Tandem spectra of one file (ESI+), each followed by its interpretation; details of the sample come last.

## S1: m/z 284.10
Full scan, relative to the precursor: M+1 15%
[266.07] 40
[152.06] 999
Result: The ion is C10H14N5O5+. This scan alone may not settle the call. Estimated probability 0.93. It comes off at 10.7 min. Energy setting: 35.
Candidates for C10H13N5O5 [M+H]+, with the chance of each: Guanosine, Nc1nc2c(ncn2C2OC(CO)C(O)C2O)c(=O)[nH]1, p=0.30; not listed, p=0.70

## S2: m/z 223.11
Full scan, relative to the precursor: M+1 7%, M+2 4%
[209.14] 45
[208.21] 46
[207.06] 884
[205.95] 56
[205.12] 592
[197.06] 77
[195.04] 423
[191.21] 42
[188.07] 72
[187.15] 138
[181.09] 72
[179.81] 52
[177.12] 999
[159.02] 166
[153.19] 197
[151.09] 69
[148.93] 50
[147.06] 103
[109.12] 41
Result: Tentative composition C11H15N2O3+. Another ion of the same compound would help confirm this. It comes off at 10.7 min. Energy setting: 35.

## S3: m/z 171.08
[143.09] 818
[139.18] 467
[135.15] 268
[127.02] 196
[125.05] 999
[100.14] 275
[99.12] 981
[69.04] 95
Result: Tentative composition C7H11N2O3+. This scan alone may not settle the call. It comes off at 10.7 min. Energy setting: 35.

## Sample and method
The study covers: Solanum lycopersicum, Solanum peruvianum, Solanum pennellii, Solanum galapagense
Acquired on: LTQ-FT (Thermo Fisher Scientific)
Run details: tissue: fruit; cultivar: Micro-Tom; organism: Solanum lycopersicum
Title: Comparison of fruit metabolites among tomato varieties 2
